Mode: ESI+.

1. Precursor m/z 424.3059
    101.0598:5 C5H9O2+
    107.0854:3
    145.1011:4
    147.1167:4
    157.1013:4 C12H13+
    159.1170:3
    171.1166:2
    185.1329:3
    197.1320:4
    211.1484:3
    227.1432:3
    245.1532:8
    259.1687:4
    271.1686:6
    317.2259:4
    335.2371:8 C24H31O+ (loss of H11NO4)
    353.2479:74 C24H33O2+ (loss of H9NO3)
    354.2513:9
    371.2584:100 C24H35O3+ (loss of 2 H2O + NH3)
    372.2616:13
    389.2687:12 C24H37O4+ (loss of H2O + NH3)
    424.3059:8 precursor
-> [M+NH4]+ of C24H38O5; probably 3-Dehydrocholic acid, CC(CCC(=O)O)C1CCC2C3C(O)CC4CC(=O)CCC4(C)C3CC(O)C12C or a near isomer. (p = 0.87). Retention 4.8 min.
Candidates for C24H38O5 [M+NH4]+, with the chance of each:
- 3-Dehydrocholic acid, CC(CCC(=O)O)C1CCC2C3C(O)CC4CC(=O)CCC4(C)C3CC(O)C12C, p=39%
- not listed, p=61%

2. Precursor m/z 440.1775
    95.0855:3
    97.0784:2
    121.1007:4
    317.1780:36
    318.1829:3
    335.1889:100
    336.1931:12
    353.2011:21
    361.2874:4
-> Candidate ion formulas, none certain: C20H31N3O4PS+ (89% of fragment height). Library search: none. Retention 4.8 min.

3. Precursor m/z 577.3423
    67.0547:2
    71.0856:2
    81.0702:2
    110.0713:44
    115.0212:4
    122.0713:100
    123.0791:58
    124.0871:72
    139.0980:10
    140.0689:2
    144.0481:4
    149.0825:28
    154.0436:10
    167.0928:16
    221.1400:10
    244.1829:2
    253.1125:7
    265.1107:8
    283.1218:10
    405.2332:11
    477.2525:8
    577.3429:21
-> Low-mass fragments fit 167.0928 C7H11N4O+, 139.0980 C6H11N4+, 124.0871 C6H10N3+, 122.0713 C6H8N3+, 110.0713 C5H8N3+. Often a marker: 110.0713 (histidine immonium); isomers are possible. No confident formula. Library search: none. Retention 4.8 min.

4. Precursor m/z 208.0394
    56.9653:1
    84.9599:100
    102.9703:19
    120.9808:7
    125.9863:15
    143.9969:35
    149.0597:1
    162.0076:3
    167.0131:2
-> Likely calcium adduct ion: CaC7H10N3O2+. (p = 0.80). Retention 4.8 min.

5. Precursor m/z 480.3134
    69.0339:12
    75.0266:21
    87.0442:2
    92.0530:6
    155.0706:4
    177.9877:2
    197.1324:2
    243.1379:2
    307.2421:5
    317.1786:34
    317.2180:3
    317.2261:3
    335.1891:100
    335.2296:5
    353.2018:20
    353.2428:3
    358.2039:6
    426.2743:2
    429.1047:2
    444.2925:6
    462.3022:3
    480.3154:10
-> Ion C27H46NO4S+, likely [M+H]+ of C27H45NO4S; structure open. Retention 4.9 min.

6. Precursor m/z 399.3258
    69.0703:17 C5H9+
    81.0700:21 C6H9+
    93.0701:14 C7H9+
    95.0856:13 C7H11+
    105.0700:11 C8H9+
    109.1012:17 C8H13+
    121.1013:7 C9H13+
    125.0959:11 C8H13O+
    135.1170:13 C10H15+
    139.1118:19 C9H15O+
    145.1016:11 C11H13+
    147.1169:16 C11H15+
    159.1170:22 C12H15+
    165.1279:12 C11H17O+
    173.1322:13 C13H17+
    229.1947:13 C17H25+ (loss of C10H18O2)
    255.2109:18 C19H27+ (loss of C8H16O2)
    307.2421:11
    335.1888:33
    363.3035:14 C27H39+ (loss of 2 H2O)
    381.3167:29 C27H41O+ (loss of H2O)
    399.3257:100 precursor
-> The ion is C27H43O2+. (p = 0.97). Retention 4.9 min.
Candidates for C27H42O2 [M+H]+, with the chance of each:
- CC(C(=O)CCC(C)C)=C1CCC2C3CC=C4CC(O)CCC4(C)C3CCC12C, p=9%
- C=C(C)C=CC=C(C)C1CCC2C3CCC4CC(O)CC(O)C4(C)C3CCC12C, p=6%
- CC(=CC=CC(C)(C)O)C1=CCC2C3CCC4CC(O)CCC4(C)C3CCC12C, p=5%
- 24-keto-25dehydrocholesterol, C=C(C)C(=O)CCC(C)C1CCC2C3CC=C4CC(O)CCC4(C)C3CCC12C, p=4%
- C=C1C2C(CC3C4CCC5CCCCC5(C)C4CCC32C)OC12CCC(C)CO2, p=3%
- not listed, p=73%

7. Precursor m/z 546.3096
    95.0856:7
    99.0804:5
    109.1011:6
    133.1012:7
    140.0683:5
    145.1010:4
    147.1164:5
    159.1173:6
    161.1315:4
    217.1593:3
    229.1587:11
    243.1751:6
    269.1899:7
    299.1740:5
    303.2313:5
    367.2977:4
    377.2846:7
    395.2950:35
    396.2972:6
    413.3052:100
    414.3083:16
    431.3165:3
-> Ion formula probably C27H48NO8S+. Retention 4.9 min.

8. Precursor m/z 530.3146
    67.0546:7 C5H7+
    67.9080:5
    95.0855:6 C7H11+
    107.0853:5 C8H11+
    109.1013:100 C8H13+
    119.0854:5 C9H11+
    121.1011:8 C9H13+
    127.1119:39 C8H15O+
    159.1171:6 C12H15+
    199.1482:7 C15H19+
    253.1942:12 C19H25+
    267.1741:23 C19H23O+
    267.2094:6
    269.1893:23 C19H25O+
    271.2044:45 C19H27O+
    310.0357:5
    313.2159:11
    379.3000:52
    380.3028:10
    397.3107:64
    415.3189:22
    450.3589:9 C27H48NO4+ (loss of SO3)
-> Ion formula probably C27H48NO7S+. This ion alone may not settle the call. (p = 0.57). Retention 4.9 min.

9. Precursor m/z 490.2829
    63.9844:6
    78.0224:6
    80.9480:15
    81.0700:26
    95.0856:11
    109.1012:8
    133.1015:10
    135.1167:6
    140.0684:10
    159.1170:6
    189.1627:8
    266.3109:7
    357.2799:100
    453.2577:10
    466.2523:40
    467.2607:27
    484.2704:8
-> Ion formula probably C24H44NO7S+. Retention 4.9 min.

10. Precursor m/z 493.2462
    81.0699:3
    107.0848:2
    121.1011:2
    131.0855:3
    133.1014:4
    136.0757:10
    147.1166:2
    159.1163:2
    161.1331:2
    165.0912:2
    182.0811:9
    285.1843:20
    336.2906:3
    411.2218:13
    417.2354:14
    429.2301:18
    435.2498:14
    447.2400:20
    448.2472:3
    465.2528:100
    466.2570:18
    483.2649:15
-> Precursor loses CO to 465.2528, CH2O2 to 447.2400, CH2O2 + H2O to 429.2301. Low-mass fragments fit 136.0757 C8H10NO+. No confident formula. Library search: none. Retention 4.9 min.

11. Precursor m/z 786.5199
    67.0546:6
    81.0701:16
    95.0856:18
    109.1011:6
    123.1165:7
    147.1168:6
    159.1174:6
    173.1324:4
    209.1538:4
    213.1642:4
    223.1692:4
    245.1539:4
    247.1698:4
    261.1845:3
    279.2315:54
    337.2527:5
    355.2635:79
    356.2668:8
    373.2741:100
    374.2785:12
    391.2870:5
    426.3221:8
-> Low-mass fragments fit 159.1174 C12H15+, 147.1168 C11H15+, 123.1165 C9H15+, 109.1011 C8H13+, 95.0856 C7H11+, 81.0701 C6H9+, 67.0546 C5H7+. No confident formula. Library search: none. Retention 4.9 min.

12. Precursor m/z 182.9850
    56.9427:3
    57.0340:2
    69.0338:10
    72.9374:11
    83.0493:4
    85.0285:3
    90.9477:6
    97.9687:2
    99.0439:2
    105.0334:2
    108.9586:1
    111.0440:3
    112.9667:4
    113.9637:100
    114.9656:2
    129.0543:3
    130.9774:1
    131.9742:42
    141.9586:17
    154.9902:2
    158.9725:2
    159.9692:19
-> Reads as inorganic or metal-containing ion. (p = 0.80). Retention 5.0 min.

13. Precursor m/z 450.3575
    95.0855:10 C7H11+
    107.0855:9 C8H11+
    109.1011:8 C8H13+
    119.0851:7 C9H11+
    121.1011:9 C9H13+
    133.1012:9 C10H13+
    135.1170:7 C10H15+
    145.1015:9 C11H13+
    147.1165:8 C11H15+
    159.1168:11 C12H15+
    161.1324:10 C12H17+
    175.1481:7 C13H19+
    199.1471:6
    213.1639:11 C16H21+
    215.1795:9 C16H23+
    227.1794:9 C17H23+
    241.1953:7 C18H25+
    255.2106:5
    397.3101:100 C27H41O2+ (loss of 2 H2O + NH3)
    398.3116:15
    415.3199:55 C27H43O3+ (loss of H2O + NH3)
    416.3228:8
-> Ion C27H48NO4+, likely [M+NH4]+ of C27H44O4; structure open. (p = 0.89). Retention 5.0 min.
Candidates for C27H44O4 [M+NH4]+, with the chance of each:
- 3beta,7alpha-Dihydroxy-5-cholestenoate, CC(CCCC(C)C1CCC2C3C(O)C=C4CC(O)CCC4(C)C3CCC12C)C(=O)O, p=17%
- CC(CCCC(C)C1CCC2C3=CCC4CC(O)CCC4(C)C3CC(O)C21C)C(=O)O (in silico), p=3%
- not listed, p=80%

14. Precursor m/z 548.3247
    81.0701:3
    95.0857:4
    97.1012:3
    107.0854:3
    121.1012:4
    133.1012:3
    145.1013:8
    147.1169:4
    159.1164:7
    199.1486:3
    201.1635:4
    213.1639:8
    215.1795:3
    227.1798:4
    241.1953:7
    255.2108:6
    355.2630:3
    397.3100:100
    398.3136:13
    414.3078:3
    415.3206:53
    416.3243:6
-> Ion C27H50NO8S+, likely [M+NH4]+ of C27H46O8S; structure open. Retention 5.0 min.

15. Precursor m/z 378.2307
    67.0545:68 C5H7+
    69.0701:10 C5H9+
    81.0700:100 C6H9+
    83.0856:7 C6H11+
    93.0698:8 C7H9+
    95.0855:91 C7H11+
    107.0853:11 C8H11+
    109.1013:31 C8H13+
    121.1010:8 C9H13+
    123.1171:22 C9H15+
    133.1011:7 C10H13+
    135.1161:12 C10H15+
    137.1324:32 C10H17+
    149.1324:8 C11H17+
    151.1480:11 C11H19+
    173.1328:16 C13H17+
    195.1378:10 C12H19O2+ (loss of C6H17NO3S)
    209.1541:12 C13H21O2+ (loss of C5H15NO3S)
    223.1691:7 C14H23O2+ (loss of C4H13NO3S)
    261.2202:7
    279.2314:78 C18H31O2+ (loss of H5NO3S)
    280.2346:9
-> Ion C18H36NO5S+, likely [M+NH4]+ of C18H32O5S; structure open. (p = 0.81). Retention 5.0 min.

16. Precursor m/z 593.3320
    124.0757:10 C7H10NO+
    140.0683:1
    164.0705:2
    180.1019:100 C10H14NO2+
    181.1052:5
    303.1695:43 C17H23N2O3+
    304.1727:4
    343.1655:4
    344.1729:4
    468.2491:4 C26H34N3O5+ (loss of C7H11NO)
-> [M+H]+ of C33H44N4O6; best candidate, uncertain: Urobilinogen, CCC1=C(C)C(Cc2[nH]c(Cc3[nH]c(CC4NC(=O)C(C)=C4CC)c(C)c3CCC(=O)O)c(CCC(=O)O)c2C)NC1=O. (p = 0.70). Retention 5.0 min.
Candidates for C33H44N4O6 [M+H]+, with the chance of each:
- Urobilinogen, CCC1=C(C)C(Cc2[nH]c(Cc3[nH]c(CC4NC(=O)C(C)=C4CC)c(C)c3CCC(=O)O)c(CCC(=O)O)c2C)NC1=O, p=70%
- CCC1=C(C)C(Cc2[nH]c(Cc3[nH]c(CC4NC(=O)C(CC)=C4C)c(C)c3CCC(=O)O)c(CCC(=O)O)c2C)NC1=O, p=6%
- not listed, p=24%

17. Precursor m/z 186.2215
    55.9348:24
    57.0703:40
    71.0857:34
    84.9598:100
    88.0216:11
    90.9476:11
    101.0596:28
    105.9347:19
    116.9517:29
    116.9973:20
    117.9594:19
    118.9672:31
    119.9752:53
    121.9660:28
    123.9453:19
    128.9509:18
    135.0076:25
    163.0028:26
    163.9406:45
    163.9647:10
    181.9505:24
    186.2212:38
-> The ion is C12H28N+. Some main peaks are unassigned, so the spectrum may be mixed. Retention 5.1 min.

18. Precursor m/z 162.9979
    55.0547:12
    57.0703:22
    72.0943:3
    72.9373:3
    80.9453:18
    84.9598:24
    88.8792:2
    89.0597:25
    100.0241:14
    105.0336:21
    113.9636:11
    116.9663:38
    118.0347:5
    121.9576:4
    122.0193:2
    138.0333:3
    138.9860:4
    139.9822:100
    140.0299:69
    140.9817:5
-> Reads as inorganic or metal-containing ion. (p = 0.80). Retention 5.1 min.

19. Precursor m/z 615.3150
    58.0155:1
    83.0614:1
    94.1000:1
    107.8830:1
    124.0108:1
    140.1247:1
    146.0576:10 C7H9NNaO+
    180.1028:2
    184.0730:2
    190.0836:3
    202.0838:79 C10H13NNaO2+
    203.0867:5
    281.1619:2
    291.0318:1
    311.2715:1
    313.1517:100
    314.1550:5
    325.1519:35
    326.1558:2
    397.0876:1
    490.2292:2
    615.3156:8 precursor
-> Likely Urobilinogen, CCC1=C(C)C(Cc2[nH]c(Cc3[nH]c(CC4NC(=O)C(C)=C4CC)c(C)c3CCC(=O)O)c(CCC(=O)O)c2C)NC1=O (C33H44N4O6, [M+Na]+). (p = 0.73). Retention 5.1 min.
Candidates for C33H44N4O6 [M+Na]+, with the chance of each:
- Urobilinogen, CCC1=C(C)C(Cc2[nH]c(Cc3[nH]c(CC4NC(=O)C(C)=C4CC)c(C)c3CCC(=O)O)c(CCC(=O)O)c2C)NC1=O, p=73%
- CCC1=C(C)C(Cc2[nH]c(Cc3[nH]c(CC4NC(=O)C(CC)=C4C)c(C)c3CCC(=O)O)c(CCC(=O)O)c2C)NC1=O, p=8%
- not listed, p=19%

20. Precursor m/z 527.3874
    75.0266:90 C3H7S+
    81.0703:4 C6H9+
    92.0529:30 C3H10NS+
    95.0854:4
    107.0854:5 C8H11+
    159.1175:4 C12H15+
    171.1172:4
    173.1322:3
    174.0950:16 C8H16NOS+
    209.1322:11
    213.1634:4 C16H21+
    227.1790:10 C17H23+
    319.2429:18 C16H35N2O2S+
    337.2523:40 C16H37N2O3S+ (loss of C13H18O)
    338.2581:4
    380.2921:5
    428.2981:100 C27H42NOS+ (loss of C2H13NO3)
    429.3013:19
    446.3098:35 C27H44NO2S+ (loss of C2H11NO2)
    447.3105:3
    464.3201:12 C27H46NO3S+ (loss of C2H9NO)
    482.3269:18
-> Ion C29H55N2O4S+, likely [M+NH4]+ of C29H51NO4S; structure open. (p = 0.72). Retention 5.1 min.

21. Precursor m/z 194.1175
    58.0656:18 C3H8N+ (loss of C8H8O2)
    70.9420:1
    71.9405:1
    89.0597:1
    107.0493:3 C7H7O+ (loss of C4H9NO)
    109.9587:4
    111.9682:4
    112.9667:6
    116.9679:1
    129.9788:2
    130.9772:2
    135.0440:55 C8H7O2+ (loss of C3H9N)
    135.1167:1
    136.0473:2
    138.0658:1
    155.9750:1
    170.9729:1
    194.1175:100 precursor
-> The ion is C11H16NO2+. This scan alone may not settle the call. (p = 0.98). Retention 5.1 min.
Candidates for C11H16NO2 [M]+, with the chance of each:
- (4-carboxyphenyl)methyl-trimethylazanium, C[N+](C)(C)Cc1ccc(C(=O)O)cc1, p=30%
- not listed, p=70%

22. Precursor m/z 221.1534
    58.0657:6
    81.0701:18 C6H9+ (loss of C8H12O2)
    85.0650:7 C5H9O+ (loss of C9H12O)
    90.9767:43
    93.0699:14 C7H9+ (loss of C7H12O2)
    95.0855:16 C7H11+ (loss of C7H10O2)
    105.0698:17 C8H9+ (loss of C6H12O2)
    107.0854:42 C8H11+ (loss of C6H10O2)
    111.9683:20
    119.0495:8 C8H7O+ (loss of C6H14O)
    119.0854:14 C9H11+ (loss of C5H10O2)
    121.1017:6 C9H13+ (loss of C5H8O2)
    133.1012:6 C10H13+ (loss of C4H8O2)
    139.9634:21
    157.9738:24
    159.1171:19 C12H15+ (loss of C2H6O2)
    161.1324:100 C12H17+ (loss of C2H4O2)
    165.0907:8 C10H13O2+ (loss of C4H8)
    175.1485:7 C13H19+ (loss of CH2O2)
    185.1324:19 C14H17+ (loss of 2 H2O)
    203.1431:33 C14H19O+ (loss of H2O)
    221.1534:54 precursor
-> Ion C14H21O2+, likely [M+H]+ of C14H20O2; structure open. (p = 0.82). Retention 5.2 min.

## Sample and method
Source: Mus musculus
Acquired on: Q Exactive
Preparation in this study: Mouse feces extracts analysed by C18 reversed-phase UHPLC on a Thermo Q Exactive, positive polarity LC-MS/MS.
Material: feces
Genotype: Fpr1 knockout
Medium: high-fat diet
Data set: SEED - Fpr1
